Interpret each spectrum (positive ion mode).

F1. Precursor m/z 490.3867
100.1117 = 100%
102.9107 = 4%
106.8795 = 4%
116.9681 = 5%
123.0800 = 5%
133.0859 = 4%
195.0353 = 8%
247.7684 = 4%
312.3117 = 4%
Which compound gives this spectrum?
Tentative composition C30H52NO4+. This scan alone may not settle the call. Estimated probability 0.80. Observed at 5097 s.
Peaks:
- 100.1117 C6H14N+
- 123.0800 C8H11O+

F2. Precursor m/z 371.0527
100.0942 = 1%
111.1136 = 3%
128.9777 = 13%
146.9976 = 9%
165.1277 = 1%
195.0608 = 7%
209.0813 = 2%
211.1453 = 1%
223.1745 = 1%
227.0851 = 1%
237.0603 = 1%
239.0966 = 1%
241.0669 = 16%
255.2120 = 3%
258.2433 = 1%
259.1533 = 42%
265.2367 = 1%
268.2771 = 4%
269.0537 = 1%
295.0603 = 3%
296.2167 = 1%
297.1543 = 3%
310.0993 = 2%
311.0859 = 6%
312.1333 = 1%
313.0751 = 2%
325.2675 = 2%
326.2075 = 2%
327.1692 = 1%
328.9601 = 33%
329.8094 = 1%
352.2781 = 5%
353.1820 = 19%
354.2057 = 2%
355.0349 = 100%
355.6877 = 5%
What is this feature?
Reads as metal adduct ion. This scan alone may not settle the call. Estimated probability 0.72. Observed at 5118 s.

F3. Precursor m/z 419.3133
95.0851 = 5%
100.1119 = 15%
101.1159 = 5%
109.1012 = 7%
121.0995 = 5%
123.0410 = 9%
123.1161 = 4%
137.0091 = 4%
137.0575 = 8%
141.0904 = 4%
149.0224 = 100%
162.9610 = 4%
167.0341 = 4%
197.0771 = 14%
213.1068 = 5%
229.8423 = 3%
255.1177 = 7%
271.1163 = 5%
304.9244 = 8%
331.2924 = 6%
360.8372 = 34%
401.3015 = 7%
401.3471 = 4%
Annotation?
Tentatively Diisononyl phthalate, CC(C)CCCCCCOC(=O)c1ccccc1C(=O)OCCCCCCC(C)C or a related isomer (C26H42O4, [M+H]+). Estimated probability 0.55. Observed at 5125 s.
Structure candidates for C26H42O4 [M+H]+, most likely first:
- 50% Diisononyl phthalate, CC(C)CCCCCCOC(=O)c1ccccc1C(=O)OCCCCCCC(C)C
- 50% other
Peaks:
- 95.0851 C7H11+
- 109.1012 C8H13+
- 123.1161 C9H15+
- 141.0904 C8H13O2+
- 149.0224 C8H5O3+
- 401.3015 C26H41O3+ loss of H2O

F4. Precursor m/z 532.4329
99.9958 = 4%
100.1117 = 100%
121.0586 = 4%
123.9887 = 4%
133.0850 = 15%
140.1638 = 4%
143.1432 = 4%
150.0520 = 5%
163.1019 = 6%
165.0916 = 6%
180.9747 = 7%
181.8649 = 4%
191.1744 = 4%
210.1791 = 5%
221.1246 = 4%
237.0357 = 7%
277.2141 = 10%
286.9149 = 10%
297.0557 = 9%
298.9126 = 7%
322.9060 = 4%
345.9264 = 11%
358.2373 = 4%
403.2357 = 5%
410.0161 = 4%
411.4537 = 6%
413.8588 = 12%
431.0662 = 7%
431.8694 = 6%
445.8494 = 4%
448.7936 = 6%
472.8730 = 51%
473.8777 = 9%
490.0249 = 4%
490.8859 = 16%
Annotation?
Tentative composition C33H58NO4+. This scan alone may not settle the call. Estimated probability 0.74. Observed at 5079 s.
Peaks:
- 100.1117 C6H14N+
- 277.2141 C18H29O2+

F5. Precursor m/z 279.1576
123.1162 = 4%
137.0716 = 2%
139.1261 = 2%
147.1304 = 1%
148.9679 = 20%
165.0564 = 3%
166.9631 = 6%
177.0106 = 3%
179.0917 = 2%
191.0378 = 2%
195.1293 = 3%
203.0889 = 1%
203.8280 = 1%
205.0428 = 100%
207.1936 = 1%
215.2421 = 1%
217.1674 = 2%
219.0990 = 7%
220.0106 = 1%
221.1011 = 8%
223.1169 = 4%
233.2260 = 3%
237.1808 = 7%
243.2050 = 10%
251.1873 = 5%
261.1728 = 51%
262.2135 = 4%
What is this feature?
The ion is C16H23O4+. This scan alone may not settle the call. Much of the strong signal is not assigned to this ion. Observed at 5128 s.

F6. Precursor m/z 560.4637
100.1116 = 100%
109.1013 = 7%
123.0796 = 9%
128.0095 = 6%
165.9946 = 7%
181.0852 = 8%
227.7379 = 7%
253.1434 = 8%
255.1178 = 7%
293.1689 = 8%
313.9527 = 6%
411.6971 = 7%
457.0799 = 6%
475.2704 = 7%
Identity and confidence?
Tentative composition C35H62NO4+. This scan alone may not settle the call. Estimated probability 0.75. Observed at 5102 s.
Peaks:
- 100.1116 C6H14N+
- 109.1013 C8H13+
- 123.0796 C8H11O+
- 181.0852 C10H13O3+
- 253.1434 C14H21O4+

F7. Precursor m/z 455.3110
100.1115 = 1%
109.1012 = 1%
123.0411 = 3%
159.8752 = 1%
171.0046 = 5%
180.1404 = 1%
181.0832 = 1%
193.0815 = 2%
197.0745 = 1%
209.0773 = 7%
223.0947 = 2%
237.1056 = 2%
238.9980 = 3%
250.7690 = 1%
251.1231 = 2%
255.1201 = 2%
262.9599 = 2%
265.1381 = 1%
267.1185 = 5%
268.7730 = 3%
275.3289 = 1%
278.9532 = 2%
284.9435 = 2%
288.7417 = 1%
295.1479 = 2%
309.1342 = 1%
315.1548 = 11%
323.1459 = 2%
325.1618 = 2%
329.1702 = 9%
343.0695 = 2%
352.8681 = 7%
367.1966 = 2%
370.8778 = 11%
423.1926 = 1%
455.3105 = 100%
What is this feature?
Tentative composition C27H44NaO4+. Observed at 5133 s.

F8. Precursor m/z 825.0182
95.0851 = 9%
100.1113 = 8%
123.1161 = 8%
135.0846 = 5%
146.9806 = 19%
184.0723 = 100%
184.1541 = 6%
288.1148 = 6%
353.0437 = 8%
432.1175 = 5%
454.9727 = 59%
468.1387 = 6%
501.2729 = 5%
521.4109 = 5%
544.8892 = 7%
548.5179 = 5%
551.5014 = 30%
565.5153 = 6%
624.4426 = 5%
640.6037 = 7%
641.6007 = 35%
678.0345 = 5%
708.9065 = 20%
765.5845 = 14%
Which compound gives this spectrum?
Small ions: 123.1161 C9H15+, 100.1113 C6H14N+, 95.0851 C7H11+. No formula scored well. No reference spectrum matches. Observed at 5088 s.

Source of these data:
Organism or sample type: Mus musculus
MS platform: LTQ Orbitrap Velos Pro
Method: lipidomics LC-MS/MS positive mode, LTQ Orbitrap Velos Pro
Time: 2 days
Material: lung
Dataset: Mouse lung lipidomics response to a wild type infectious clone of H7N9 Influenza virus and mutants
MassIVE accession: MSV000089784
